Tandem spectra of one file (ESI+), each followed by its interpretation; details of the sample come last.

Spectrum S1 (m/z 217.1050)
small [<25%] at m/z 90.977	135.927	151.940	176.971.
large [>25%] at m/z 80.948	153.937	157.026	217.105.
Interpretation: Reads as inorganic or metal-containing ion. Confidence 0.80. Observed at 429 s.

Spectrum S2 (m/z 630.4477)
small [<25%] at m/z 86.096 [C5H12N+]	128.915	146.981 [C2H5NaO4P+]	217.270	409.870	425.398 [C27H53O3+]	630.440 [C32H66NNaO7P+ precursor].
large [>25%] at m/z 104.107 [C5H14NO+]	571.372 [C29H57NaO7P+ loss of C3H9N].
Interpretation: A weak lead: LPC 24:0, C32H66NO7P, [M+Na]+. Confidence 0.55. Observed at 470 s.

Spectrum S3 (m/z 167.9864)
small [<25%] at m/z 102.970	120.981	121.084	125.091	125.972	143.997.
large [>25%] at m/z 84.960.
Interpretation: Reads as inorganic or metal-containing ion. Confidence 0.80. Observed at 510 s.

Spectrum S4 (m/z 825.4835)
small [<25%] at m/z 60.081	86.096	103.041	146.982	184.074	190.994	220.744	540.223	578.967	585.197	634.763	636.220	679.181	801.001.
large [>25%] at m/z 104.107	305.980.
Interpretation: Tentative composition C46H75KO8P+. Another ion of the same compound would help confirm this. Observed at 518 s.

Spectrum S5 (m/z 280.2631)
large [>25%] at m/z 67.055 [C5H7+]	69.070 [C5H9+]	81.070 [C6H9+]	83.086 [C6H11+]	90.977	95.086 [C7H11+]	97.101 [C7H13+]	109.101 [C8H13+]	121.101 [C9H13+]	123.117 [C9H15+]	133.101 [C10H13+]	135.117 [C10H15+]	149.024	192.911	210.922	245.226 [C18H29+ loss of H2O + NH3]	263.237 [C18H31O+ loss of NH3]	280.264 [C18H34NO+ precursor].
Interpretation: A weak lead: FA 18:2 amide, C18H33NO, [M+H]+. Confidence 0.65. Observed at 435 s.

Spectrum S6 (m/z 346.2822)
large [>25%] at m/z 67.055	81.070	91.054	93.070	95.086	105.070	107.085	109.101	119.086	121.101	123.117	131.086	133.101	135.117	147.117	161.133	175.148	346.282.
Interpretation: Tentative composition C23H37O2+. The selected precursor is its M+1 isotope peak. Confidence 0.53. Observed at 528 s.

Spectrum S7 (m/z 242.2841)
small [<25%] at m/z 62.944	71.086 [C5H11+]	85.101 [C6H13+]	90.977	125.935	131.974	159.969	177.981	178.960	184.889.
large [>25%] at m/z 57.070 [C4H9+]	242.284 [C16H36N+ precursor].
Interpretation: Composition C16H36N+; not identified further. Likely class: Organonitrogen compounds. A better scan would help confirm this. Confidence 0.97. Observed at 447 s.

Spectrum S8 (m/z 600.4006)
small [<25%] at m/z 72.911	86.097 [C5H12N+]	109.142	146.982 [C2H5NaO4P+]	202.813	547.316	564.952	600.399 [C30H60NNaO7P+ precursor].
large [>25%] at m/z 104.107 [C5H14NO+]	541.328 [C27H51NaO7P+ loss of C3H9N].
Interpretation: Likely formula C30H60NO7P ([M+Na]+, ion C30H60NNaO7P+). Likely class: Glycerophospholipids. Confidence 0.97. Observed at 460 s.

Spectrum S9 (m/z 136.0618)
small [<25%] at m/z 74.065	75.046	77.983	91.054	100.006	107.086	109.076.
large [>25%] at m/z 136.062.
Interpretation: Tentative composition C5H6N5+. Observed at 502 s.

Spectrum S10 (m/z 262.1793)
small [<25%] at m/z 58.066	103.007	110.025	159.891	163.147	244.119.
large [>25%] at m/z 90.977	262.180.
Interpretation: Reads as inorganic or metal-containing ion. A better scan would help confirm this. Confidence 0.62. Observed at 450 s.

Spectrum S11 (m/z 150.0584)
small [<25%] at m/z 67.935	86.006 [C3H4NS+ loss of C2H8O2]	96.010	98.014	110.020	126.972	128.019	131.974	140.951	144.983	150.058 [C5H12NO2S+ precursor].
large [>25%] at m/z 56.050 [C3H6N+ loss of C2H6O2S]	61.011 [C2H5S+ loss of C3H7NO2]	87.004	102.055 [C4H8NO2+ loss of CH4S]	104.053 [C4H10NS+ loss of CH2O2]	113.964	133.032 [C5H9O2S+ loss of NH3].
Interpretation: Best structure, with high confidence: Methionine, CSCCC(N)C(=O)O (C5H11NO2S, [M+H]+). Likely class: Carboxylic acids and derivatives. Confidence 0.95. Observed at 478 s.
Structure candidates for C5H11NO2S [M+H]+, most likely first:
- Methionine, CSCCC(N)C(=O)O 95%
- other 5%

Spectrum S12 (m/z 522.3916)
small [<25%] at m/z 57.070 [C4H9+]	69.070 [C5H9+]	71.086 [C5H11+]	75.044 [C3H7O2+]	81.070 [C6H9+]	83.086 [C6H11+]	90.977	95.086 [C7H11+]	97.101 [C7H13+]	111.117 [C8H15+]	142.026 [C2H9NO4P+]	155.011 [C3H8O5P+]	373.212	390.198	479.350 [C25H52O6P+ loss of C2H5N].
large [>25%] at m/z 62.060 [C2H8NO+]	98.984 [H4O4P+]	173.021 [C3H10O6P+].
Interpretation: A weak lead: LPE O-22:1, C27H56NO6P, [M+H]+. Confidence 0.55. Observed at 464 s.

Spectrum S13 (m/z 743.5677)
small [<25%] at m/z 60.045 [C2H6NO+]	71.073	223.239	274.896	283.264 [C18H35O2+]	561.505	685.499	743.566 [C39H81N2NaO7P+ precursor].
large [>25%] at m/z 86.097 [C5H12N+]	146.982 [C2H5NaO4P+]	349.212	560.503	684.497 [C36H72NNaO7P+ loss of C3H9N].
Interpretation: Probably SM 34:0;O3, C39H81N2O7P, as [M+Na]+. Confidence 0.90. Observed at 467 s.

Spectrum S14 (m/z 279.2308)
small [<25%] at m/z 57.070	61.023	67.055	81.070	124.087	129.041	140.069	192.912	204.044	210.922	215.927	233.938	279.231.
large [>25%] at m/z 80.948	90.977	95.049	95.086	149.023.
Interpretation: Composition C18H31O2+; not identified further. A better scan would help confirm this. Much of the strong signal is not assigned to this ion. Observed at 419 s.

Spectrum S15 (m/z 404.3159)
small [<25%] at m/z 90.977	100.044	131.854	178.833	200.863.
large [>25%] at m/z 120.081 [C8H10N+]	166.087 [C9H12NO2+].
Interpretation: Likely formula C25H41NO3 ([M+H]+, ion C25H42NO3+). Likely class: Carboxylic acids and derivatives. Confidence 0.70. Observed at 487 s.

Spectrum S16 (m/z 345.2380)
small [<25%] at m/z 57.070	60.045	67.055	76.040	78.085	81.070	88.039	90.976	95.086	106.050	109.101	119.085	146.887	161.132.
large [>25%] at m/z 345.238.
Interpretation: Formula candidates: C17H33N2O5+ (score 0.88, explains 83%). If right, neutral C17H32N2O5, [M+H]+. Assuming C17H33N2O5+: assigned ions: 161.132 C12H17+, 119.085 C9H11+, 109.101 C8H13+, 106.050 C3H8NO3+, 95.086 C7H11+, 88.039 C3H6NO2+, 81.070 C6H9+, 76.040 C2H6NO2+, 67.055 C5H7+, 60.045 C2H6NO+, 57.070 C4H9+. Observed at 415 s.

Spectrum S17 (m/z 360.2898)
small [<25%] at m/z 79.054 [C6H7+]	81.070 [C6H9+]	91.054 [C7H7+]	93.070 [C7H9+]	95.086 [C7H11+]	105.034 [C7H5O+]	105.070 [C8H9+]	107.086 [C8H11+]	121.101 [C9H13+]	133.101 [C10H13+]	135.116 [C10H15+]	145.101 [C11H13+]	163.075 [C10H11O2+]	184.889	219.197	287.238 [C20H31O+ loss of C3H7NO]	319.263 [C21H35O2+ loss of C2H3N].
large [>25%] at m/z 360.290 [C23H38NO2+ precursor].
Interpretation: Composition C23H38NO2+; not identified further. Another ion of the same compound would help confirm this. Confidence 0.94. Observed at 523 s.

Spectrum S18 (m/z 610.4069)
small [<25%] at m/z 60.045 [C2H6NO+]	71.086 [C5H11+]	85.101 [C6H13+]	90.977	95.086 [C7H11+]	97.101 [C7H13+]	98.984 [H4O4P+]	104.107 [C5H14NO+]	173.021 [C3H10O6P+]	184.074 [C5H15NO4P+]	309.965	426.401	505.372.
large [>25%] at m/z 57.070 [C4H9+]	88.039 [C3H6NO2+]	106.050 [C3H8NO3+]	155.010 [C3H8O5P+]	425.399 [C27H53O3+].
Interpretation: A weak lead: LPS 24:0, C30H60NO9P, [M+H]+. Confidence 0.66. Observed at 474 s.

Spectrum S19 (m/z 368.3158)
small [<25%] at m/z 52.975	61.008	80.948	96.020	99.985	150.198	184.889.
large [>25%] at m/z 90.977	104.071 [C4H10NO2+].
Interpretation: Tentative composition C22H42NO3+. Confidence 0.75. Observed at 496 s.

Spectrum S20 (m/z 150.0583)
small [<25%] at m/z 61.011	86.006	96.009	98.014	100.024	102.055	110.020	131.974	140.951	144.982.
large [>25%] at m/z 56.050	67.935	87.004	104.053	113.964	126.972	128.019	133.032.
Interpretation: Best structure, with high confidence: Methionine, CSCCC(N)C(=O)O (C5H11NO2S, [M+H]+). Much of the strong signal is not assigned to this ion. Observed at 414 s.

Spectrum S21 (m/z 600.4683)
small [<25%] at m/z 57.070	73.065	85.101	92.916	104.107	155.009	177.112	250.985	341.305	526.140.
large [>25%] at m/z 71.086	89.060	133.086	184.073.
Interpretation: Small ions: 133.086 C6H13O3+, 104.107 C5H14NO+, 89.060 C4H9O2+, 85.101 C6H13+, 73.065 C4H9O+, 71.086 C5H11+, 57.070 C4H9+. Commonly read as 133.086 (polyethylene glycol unit), 104.107 (choline), 89.060 (polyethylene glycol unit), though other structures fit. Observed at 422 s.

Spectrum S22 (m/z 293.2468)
small [<25%] at m/z 69.070 [C5H9+]	83.086 [C6H11+]	93.070 [C7H9+]	107.086 [C8H11+]	121.101 [C9H13+]	133.101 [C10H13+]	135.117 [C10H15+]	137.133 [C10H17+]	187.148	243.211 [C18H27+ loss of CH6O2]	261.221 [C18H29O+ loss of CH4O].
large [>25%] at m/z 67.055 [C5H7+]	81.070 [C6H9+]	95.086 [C7H11+]	109.101 [C8H13+]	123.117 [C9H15+]	184.889	293.247 [C19H33O2+ precursor].
Interpretation: A weak lead: FA 18:3 methyl ester, C19H32O2, [M+H]+. Confidence 0.84. Observed at 507 s.

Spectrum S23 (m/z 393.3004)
small [<25%] at m/z 56.978	95.085 [C7H11+]	103.006	149.024 [C8H5O3+]	150.027	184.889.
large [>25%] at m/z 123.044 [C7H7O2+]	361.274 [C23H37O3+ loss of CH4O].
Interpretation: Likely formula C24H40O4 ([M+H]+, ion C24H41O4+). Confidence 0.90. Observed at 466 s.
Structure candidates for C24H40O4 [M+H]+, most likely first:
- COC(=O)CCCCCCCCCCCCCCCCc1cc(O)cc(O)c1 (in silico) 13%
- other 87%

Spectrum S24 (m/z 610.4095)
small [<25%] at m/z 54.961	57.070 [C4H9+]	71.086 [C5H11+]	85.058	85.101 [C6H13+]	97.102 [C7H13+]	98.985 [H4O4P+]	109.102 [C8H13+]	175.140	185.076	200.159	505.361.
large [>25%] at m/z 88.040 [C3H6NO2+]	104.107 [C5H14NO+]	106.050 [C3H8NO3+]	155.010 [C3H8O5P+]	184.073 [C5H15NO4P+]	425.400 [C27H53O3+].
Interpretation: A weak lead: LPS 24:0, C30H60NO9P, [M+H]+. Confidence 0.63. Observed at 443 s.

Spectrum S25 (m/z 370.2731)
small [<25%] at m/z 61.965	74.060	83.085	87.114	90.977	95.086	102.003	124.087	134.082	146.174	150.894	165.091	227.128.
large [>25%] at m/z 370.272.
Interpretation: Tentative composition C22H37NNaO2+. Another ion of the same compound would help confirm this. Observed at 419 s.
